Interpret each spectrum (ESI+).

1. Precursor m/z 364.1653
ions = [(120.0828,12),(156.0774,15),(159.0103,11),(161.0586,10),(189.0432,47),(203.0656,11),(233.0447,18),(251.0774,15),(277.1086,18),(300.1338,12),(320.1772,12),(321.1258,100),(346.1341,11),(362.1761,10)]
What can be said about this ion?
Tentative composition C21H22N3O3+. This scan alone may not settle the call. Retention 2.2 min.

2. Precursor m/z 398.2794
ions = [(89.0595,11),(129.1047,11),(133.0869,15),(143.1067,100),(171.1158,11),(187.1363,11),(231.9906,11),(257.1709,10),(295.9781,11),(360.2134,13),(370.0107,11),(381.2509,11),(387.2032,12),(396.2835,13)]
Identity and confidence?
Precursor loses NH3 to 381.2509. Low-mass fragments fit 171.1158 C13H15+, 143.1067 C8H15O2+, 89.0595 C4H9O2+. No formula scored well. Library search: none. Retention 4.2 min.

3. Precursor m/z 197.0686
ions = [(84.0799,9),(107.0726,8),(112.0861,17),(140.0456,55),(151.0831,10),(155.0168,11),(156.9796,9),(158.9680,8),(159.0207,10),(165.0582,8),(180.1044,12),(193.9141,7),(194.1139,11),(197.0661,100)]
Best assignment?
Low-mass fragments fit 84.0799 C5H10N+. No formula scored well. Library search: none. Retention 1.4 min.

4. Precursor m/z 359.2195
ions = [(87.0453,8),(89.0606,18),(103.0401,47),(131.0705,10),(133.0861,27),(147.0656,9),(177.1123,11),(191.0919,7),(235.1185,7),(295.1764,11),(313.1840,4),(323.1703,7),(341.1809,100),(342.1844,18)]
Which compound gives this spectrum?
Low-mass fragments fit 131.0705 C6H11O3+. No formula scored well. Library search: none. Retention 2.4 min.

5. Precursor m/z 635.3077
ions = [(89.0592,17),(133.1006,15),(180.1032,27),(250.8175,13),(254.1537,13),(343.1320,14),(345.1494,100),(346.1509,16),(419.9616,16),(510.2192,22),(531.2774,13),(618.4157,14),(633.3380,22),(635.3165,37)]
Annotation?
Low-mass fragments fit 89.0592 C4H9O2+. No formula scored well. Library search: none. Retention 4.5 min.

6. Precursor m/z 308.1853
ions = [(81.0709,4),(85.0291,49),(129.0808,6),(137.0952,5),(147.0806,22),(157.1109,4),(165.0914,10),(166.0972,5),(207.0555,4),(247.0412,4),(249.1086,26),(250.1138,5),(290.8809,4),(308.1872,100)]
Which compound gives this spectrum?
Low-mass fragments fit 165.0914 C10H13O2+, 85.0291 C4H5O2+. No formula scored well. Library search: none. Retention 3.5 min.

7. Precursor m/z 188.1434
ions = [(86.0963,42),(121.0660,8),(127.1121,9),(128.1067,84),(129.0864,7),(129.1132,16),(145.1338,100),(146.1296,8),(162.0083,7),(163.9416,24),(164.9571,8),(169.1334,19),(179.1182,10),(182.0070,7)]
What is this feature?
No formula scored well. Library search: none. Retention 1.3 min.

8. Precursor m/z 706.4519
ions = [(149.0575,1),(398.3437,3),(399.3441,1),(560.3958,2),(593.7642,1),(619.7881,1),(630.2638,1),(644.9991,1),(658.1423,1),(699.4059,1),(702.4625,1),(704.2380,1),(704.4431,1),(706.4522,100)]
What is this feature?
Tentative composition C39H64NO10+. Retention 3.7 min.

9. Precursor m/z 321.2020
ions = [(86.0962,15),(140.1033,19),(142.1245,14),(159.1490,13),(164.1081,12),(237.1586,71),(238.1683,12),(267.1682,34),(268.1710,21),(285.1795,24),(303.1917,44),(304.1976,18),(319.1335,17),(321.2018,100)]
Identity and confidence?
Precursor loses H2O to 303.1917, 2 H2O to 285.1795, C6H10O5 to 159.1490. Tentative formulas, best first: C14H29N2O6+ (score 0.75, explains 49%). If right, neutral C14H28N2O6, [M+H]+. Assuming C14H29N2O6+: assigned ions: 303.1917 C14H27N2O5+, 285.1795 C14H25N2O4+, 237.1586 C13H21N2O2+, 159.1490 C8H19N2O+, 86.0962 C5H12N+. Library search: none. Retention 0.5 min.

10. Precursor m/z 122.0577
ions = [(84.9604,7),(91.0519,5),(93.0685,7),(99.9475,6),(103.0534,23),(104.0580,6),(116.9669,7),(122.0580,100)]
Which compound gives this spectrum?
Tentative composition C5H9NNaO+. Another ion of the same compound would help confirm this. Retention 0.6 min.

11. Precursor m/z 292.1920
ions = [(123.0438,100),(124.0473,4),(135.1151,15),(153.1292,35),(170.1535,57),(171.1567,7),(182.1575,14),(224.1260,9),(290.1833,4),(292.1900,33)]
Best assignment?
Tentative composition C17H26NO3+. This scan alone may not settle the call. Estimated probability 0.81. Retention 4.7 min.
Candidates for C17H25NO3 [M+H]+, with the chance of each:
N-[(3,4-dihydroxyphenyl)methyl]-8-methylnon-6-enamide, CC(C)C=CCCCCC(=O)NCc1ccc(O)c(O)c1: 0.12
none of these: 0.88
Annotated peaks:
m/z 170.1535 C10H20NO+
m/z 123.0438 C7H7O2+

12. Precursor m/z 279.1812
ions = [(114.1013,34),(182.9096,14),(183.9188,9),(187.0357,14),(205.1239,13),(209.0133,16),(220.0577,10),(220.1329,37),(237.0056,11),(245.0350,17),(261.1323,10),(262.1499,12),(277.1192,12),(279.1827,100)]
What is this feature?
No formula scored well. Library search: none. Retention 2.0 min.

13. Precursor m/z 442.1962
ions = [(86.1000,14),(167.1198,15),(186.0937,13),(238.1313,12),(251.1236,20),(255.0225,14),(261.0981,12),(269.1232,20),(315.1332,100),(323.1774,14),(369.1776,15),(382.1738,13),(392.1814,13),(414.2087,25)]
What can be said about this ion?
Precursor loses C2H4O2 to 382.1738. No formula scored well. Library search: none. Retention 2.5 min.

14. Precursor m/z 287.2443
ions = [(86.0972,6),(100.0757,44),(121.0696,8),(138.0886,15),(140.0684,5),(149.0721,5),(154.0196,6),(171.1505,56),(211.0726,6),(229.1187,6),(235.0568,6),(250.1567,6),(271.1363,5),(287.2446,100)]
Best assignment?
Tentative composition C14H31N4O2+. This scan alone may not settle the call. Retention 0.5 min.

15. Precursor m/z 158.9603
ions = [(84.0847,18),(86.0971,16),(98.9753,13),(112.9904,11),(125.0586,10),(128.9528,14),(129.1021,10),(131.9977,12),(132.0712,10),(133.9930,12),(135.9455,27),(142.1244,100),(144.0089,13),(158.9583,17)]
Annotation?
No formula scored well. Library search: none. Retention 0.6 min.

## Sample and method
Species: Homo sapiens
Mass spectrometer: maXis impact HD
Study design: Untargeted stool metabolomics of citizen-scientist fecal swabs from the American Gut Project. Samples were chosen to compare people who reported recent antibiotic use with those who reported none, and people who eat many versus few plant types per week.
Material: stool (fecal swab)
Extract: 90% ethanol-water
Method: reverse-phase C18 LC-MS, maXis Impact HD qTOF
Dataset: American Gut Phase 1 - Metabolomics
Repository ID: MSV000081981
